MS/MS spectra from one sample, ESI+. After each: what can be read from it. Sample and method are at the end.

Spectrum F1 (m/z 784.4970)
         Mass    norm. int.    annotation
     473.2765           100 C25H37N4O5+
     376.2243            15
     217.1339            13  C13H17N2O+
     245.1289            13 C14H17N2O2+
     586.3610             8 C31H48N5O6+
     120.0807             8     C8H10N+
     279.1711             7 C15H23N2O3+
     342.1817             6 C19H24N3O3+
     185.1649             6  C10H21N2O+
     784.4957             5 C41H66N7O8+ precursor
     360.1922             5
     572.3456             5
     213.1600             5 C11H21N2O2+
     310.2131             5 C16H28N3O3+
     570.3661             4 C31H48N5O5+
     183.1494             4  C10H19N2O+
     358.2129             4 C20H28N3O3+
      86.0962             4
     211.1443             4
     457.2817             3
     455.2665             3
-> Ion C41H66N7O8+, likely [M+H]+ of C41H65N7O8; structure open. (p = 0.74). tR 377 s.

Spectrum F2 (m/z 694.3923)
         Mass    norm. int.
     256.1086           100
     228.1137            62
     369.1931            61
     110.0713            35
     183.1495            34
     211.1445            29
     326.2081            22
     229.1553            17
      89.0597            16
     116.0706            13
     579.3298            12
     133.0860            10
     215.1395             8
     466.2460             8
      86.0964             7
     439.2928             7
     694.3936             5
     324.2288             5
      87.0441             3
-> Small ions: 133.0860 C6H13O3+, 116.0706 C5H10NO2+, 110.0713 C5H8N3+, 89.0597 C4H9O2+, 86.0964 C5H12N+. tR 377 s.

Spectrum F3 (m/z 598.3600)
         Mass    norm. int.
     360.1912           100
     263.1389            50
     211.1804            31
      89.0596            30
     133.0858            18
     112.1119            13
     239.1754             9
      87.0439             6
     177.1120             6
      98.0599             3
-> Small ions: 133.0858 C6H13O3+, 112.1119 C7H14N+, 89.0596 C4H9O2+, 87.0439 C4H7O2+. tR 378 s.

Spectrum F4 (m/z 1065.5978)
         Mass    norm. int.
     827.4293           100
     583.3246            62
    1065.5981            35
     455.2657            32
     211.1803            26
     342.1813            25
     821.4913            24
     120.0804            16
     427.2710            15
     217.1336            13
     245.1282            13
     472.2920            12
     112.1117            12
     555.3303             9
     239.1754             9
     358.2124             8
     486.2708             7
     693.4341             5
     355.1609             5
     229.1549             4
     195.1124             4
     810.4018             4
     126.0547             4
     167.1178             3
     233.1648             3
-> Small ions: 120.0804 C8H10N+, 112.1117 C7H14N+. tR 379 s.

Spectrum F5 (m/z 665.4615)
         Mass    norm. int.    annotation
     183.1493           100  C10H19N2O+
     342.2391            91 C17H32N3O4+
     211.1442            79 C11H19N2O2+
     665.4586            41 C34H61N6O7+ precursor
      86.0963            22     C5H12N+
     324.2285            17 C17H30N3O3+
     473.2758            15 C27H39NO6+•
     245.1863            14 C12H25N2O3+
     455.3232             9 C23H43N4O5+
     306.2182             8 C17H28N3O2+
     421.2818             8 C22H37N4O4+
     534.3644             5 C28H48N5O5+
     217.1339             5  C13H17N2O+
      98.0600             5     C5H8NO+
     552.3763             5 C28H50N5O6+
     120.0807             4     C8H10N+
     376.2242             4
     296.1975             4
     506.3696             4
     197.1288             3
     169.1336             3
-> Ion C34H61N6O7+, likely [M+H]+ of C34H60N6O7; structure open. Class: Carboxylic acids and derivatives. (p = 0.78). tR 380 s.

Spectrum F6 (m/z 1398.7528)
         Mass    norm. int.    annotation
     226.1553           100 C11H20N3O2+
     217.1338            77  C13H17N2O+
     473.2764            56
    1335.7499            52
     927.4850            46
     424.2938            37   C22H34N9+
     668.4131            31
     669.4164            30
     474.2803            29
     129.1022            26   C6H13N2O+
     828.4178            25
     926.4833            25
     827.4182            21
     764.4184            19
     227.1584            18
     245.1291            18 C14H17N2O2+
     425.2971            17
     863.4863            17
     183.1494            17  C10H19N2O+
     763.4144            16
     229.1552            15 C11H21N2O3+
     218.1373            15
     259.0747            14
     325.2239            13 C16H29N4O3+
     746.4082            13
     862.4807            13
     376.2236            12
     475.2008            12
-> Best ion formula, uncertain: C66H104N13O20+. This ion alone may not settle the call. (p = 0.57). tR 380 s.

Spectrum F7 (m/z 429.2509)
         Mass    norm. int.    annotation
     298.1767           100 C14H24N3O4+
     227.1546            63   C15H19N2+
     316.1660            38 C17H22N3O3+
     158.0840            36  C10H10N2+•
     171.0919            31   C11H11N2+
      86.0964            27     C5H12N+
     144.0809            10    C10H10N+
     312.1716             9 C18H22N3O2+
     199.0869             9  C12H11N2O+
      72.0808             6     C4H10N+
     429.2498             6 C23H33N4O4+ precursor
     132.0809             6     C9H10N+
     284.1764             6  C17H22N3O+
     210.1282             5    C15H16N+
     185.0924             5  C8H13N2O3+
     175.1081             4  C7H15N2O3+
     181.0972             4
     130.0653             3
-> Ion C23H33N4O4+, likely [M+H]+ of C23H32N4O4; structure open. (p = 0.83). tR 381 s.

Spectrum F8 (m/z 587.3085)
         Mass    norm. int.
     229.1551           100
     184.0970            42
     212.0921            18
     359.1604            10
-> Candidate ion formulas, none certain: C30H43N4O8+, score 0.17. tR 383 s.

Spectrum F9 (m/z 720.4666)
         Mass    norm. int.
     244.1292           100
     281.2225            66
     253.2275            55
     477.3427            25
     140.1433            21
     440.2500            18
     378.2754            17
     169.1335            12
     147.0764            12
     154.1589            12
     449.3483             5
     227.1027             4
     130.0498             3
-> Small ions: 169.1335 C9H17N2O+, 154.1589 C10H20N+, 147.0764 C5H11N2O3+, 140.1433 C9H18N+. tR 383 s.

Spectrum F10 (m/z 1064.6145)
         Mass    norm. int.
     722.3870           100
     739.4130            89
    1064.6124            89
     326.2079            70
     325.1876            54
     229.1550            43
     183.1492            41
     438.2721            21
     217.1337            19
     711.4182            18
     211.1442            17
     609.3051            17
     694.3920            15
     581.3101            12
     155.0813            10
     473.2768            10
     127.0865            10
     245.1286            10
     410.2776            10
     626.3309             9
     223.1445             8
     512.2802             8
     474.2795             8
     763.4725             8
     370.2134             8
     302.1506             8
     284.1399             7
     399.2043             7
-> Small ions: 155.0813 C7H11N2O2+, 127.0865 C6H11N2O+. tR 384 s.

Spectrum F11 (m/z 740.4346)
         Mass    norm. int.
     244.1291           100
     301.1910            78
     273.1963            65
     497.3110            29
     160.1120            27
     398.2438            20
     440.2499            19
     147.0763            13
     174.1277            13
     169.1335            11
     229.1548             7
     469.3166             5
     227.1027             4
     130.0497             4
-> Small ions: 174.1277 C12H16N+, 169.1335 C9H17N2O+, 160.1120 C11H14N+, 147.0763 C5H11N2O3+. tR 385 s.

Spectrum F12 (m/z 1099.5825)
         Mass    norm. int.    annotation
     383.2303           100 C21H32N2NaO3+
     229.1549            59 C11H21N2O3+
     627.3514            52
     473.2760            48
     310.2133            33 C19H29NNaO+
     211.1442            28 C11H19N2O2+
     717.3955            24
     217.1337            22  C13H17N2O+
     286.1768            20 C16H25NNaO2+
     136.0755            18    C8H10NO+
     183.1491            14  C10H19N2O+
     790.4150            14 C40H65NNaO11S+
     155.0813            10  C7H11N2O2+
     827.4313             8
     445.2818             8
     337.2238             7
     583.3259             7
     245.1123             7
     570.3261             7
     399.2039             7
     127.0863             6   C6H11N2O+
     245.1303             6
     689.3969             6
     120.0805             5     C8H10N+
     342.1817             5
     530.2979             5
     365.2188             4
     871.4699             4
-> Best ion formula, uncertain: C53H92N2NaO16S2+. This ion alone may not settle the call. (p = 0.67). tR 385 s.

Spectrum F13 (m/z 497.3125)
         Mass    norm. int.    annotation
     273.1964           100  C17H25N2O+
     301.1913            65 C18H25N2O2+
     160.1121            50    C11H14N+
     174.1278            28    C12H16N+
     169.1337            12   C9H17N2O+
      70.0651             9      C4H8N+
     398.2441             5 C23H32N3O3+ (C5H9NO lost)
-> Best ion formula, uncertain: C28H41N4O4+. (p = 0.66). tR 386 s.

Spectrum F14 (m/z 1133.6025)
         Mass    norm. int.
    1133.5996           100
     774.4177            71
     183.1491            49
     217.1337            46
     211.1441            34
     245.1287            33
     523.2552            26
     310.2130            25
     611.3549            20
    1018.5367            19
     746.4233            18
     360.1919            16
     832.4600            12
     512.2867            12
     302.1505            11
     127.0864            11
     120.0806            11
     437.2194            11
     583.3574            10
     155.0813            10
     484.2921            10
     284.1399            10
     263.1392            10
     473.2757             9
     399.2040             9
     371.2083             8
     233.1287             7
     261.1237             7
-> Small ions: 155.0813 C7H11N2O2+, 127.0864 C6H11N2O+, 120.0806 C8H10N+. tR 387 s.

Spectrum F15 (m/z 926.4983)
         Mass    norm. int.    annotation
     926.4945           100 C45H68N9O12+ precursor
     583.3224            45
     455.2650            29
     342.1807            27 C19H24N3O3+
     217.1331            25  C13H17N2O+
     120.0802            24     C8H10N+
     245.1282            23 C14H17N2O2+
     427.2689            14
     472.2909            14
     358.2104            11  C16H24N9O+
     229.1541            11 C11H21N2O3+
     555.3290            11
     244.1293            10 C10H18N3O4+
     344.1804             9
     227.1019             9 C10H15N2O4+
     195.1120             8 C10H15N2O2+
     486.2689             7
     126.0542             7    C6H8NO2+
     473.2771             7
     229.1178             6 C10H17N2O4+
      98.0595             5     C5H8NO+
     375.2402             5
     233.1646             5  C14H21N2O+
     167.1173             5   C9H15N2O+
     453.2130             5
     226.1189             4 C10H16N3O3+
     454.2284             4
     183.1494             4  C10H19N2O+
-> Ion C45H68N9O12+, likely [M+H]+ of C45H67N9O12; structure open. (p = 0.76). tR 388 s.

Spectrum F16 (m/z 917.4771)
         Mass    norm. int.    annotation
     383.2297           100
     229.1549            72 C11H21N2O3+
     627.3497            25
     286.1767            23
     217.1338            17  C13H17N2O+
     155.0814            13  C7H11N2O2+
     136.0756            10    C8H10NO+
     245.1287             9 C14H17N2O2+
     388.1878             9
     127.0865             8   C6H11N2O+
     399.2036             8
     337.2239             6 C17H29N4O3+
     183.1494             5  C10H19N2O+
     365.2186             4
     273.1240             4
     530.2972             4
     899.4622             4
     473.2762             3
-> Best ion formula, uncertain: C47H65N8O11+. (p = 0.74). tR 388 s.

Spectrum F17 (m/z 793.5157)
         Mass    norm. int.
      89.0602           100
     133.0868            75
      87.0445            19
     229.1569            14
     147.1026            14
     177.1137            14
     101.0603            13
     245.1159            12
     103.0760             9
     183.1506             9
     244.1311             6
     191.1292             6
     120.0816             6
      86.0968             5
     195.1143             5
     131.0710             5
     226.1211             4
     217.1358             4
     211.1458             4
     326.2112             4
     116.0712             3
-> Small ions: 103.0760 C5H11O2+, 101.0603 C5H9O2+, 89.0602 C4H9O2+, 87.0445 C4H7O2+, 86.0968 C5H12N+. tR 388 s.

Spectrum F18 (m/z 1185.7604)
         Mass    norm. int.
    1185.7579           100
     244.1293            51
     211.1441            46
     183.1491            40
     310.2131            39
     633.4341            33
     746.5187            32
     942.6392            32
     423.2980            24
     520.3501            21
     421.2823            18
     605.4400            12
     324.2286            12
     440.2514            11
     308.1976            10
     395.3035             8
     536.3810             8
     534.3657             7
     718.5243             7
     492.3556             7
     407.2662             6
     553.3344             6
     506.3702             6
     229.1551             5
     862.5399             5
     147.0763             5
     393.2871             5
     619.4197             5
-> Small ions: 147.0763 C5H11N2O3+. tR 389 s.

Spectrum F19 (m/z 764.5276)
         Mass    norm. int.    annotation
     211.1441           100 C11H19N2O2+
     183.1492            89  C10H19N2O+
     441.3076            54 C22H41N4O5+
     324.2285            47 C17H30N3O3+
     764.5272            41 C39H70N7O8+ precursor
     231.1705            21 C11H23N2O3+
     421.2820            18
      86.0962            18     C5H12N+
     534.3651            18 C28H48N5O5+
     647.4492            14
     306.2182            11 C17H28N3O2+
     506.3695             9
     308.1974             7 C16H26N3O3+
     199.1805             6  C11H23N2O+
     437.3129             6 C23H41N4O4+
     619.4557             6
     393.2870             5 C21H37N4O3+
     227.1755             5 C12H23N2O2+
     392.2922             4
     229.1547             4 C11H21N2O3+
     296.2338             4
     554.3916             4
     409.3176             4
     251.2117             4
-> Best ion formula, uncertain: C39H70N7O8+. (p = 0.63). tR 390 s.

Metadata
Source: Escherichia coli
Mass spectrometer: Orbitrap ID-X
Sample: medium: LB; extract: XAD resin; method: Orbitrap ID-X LC-MS/MS
Dataset: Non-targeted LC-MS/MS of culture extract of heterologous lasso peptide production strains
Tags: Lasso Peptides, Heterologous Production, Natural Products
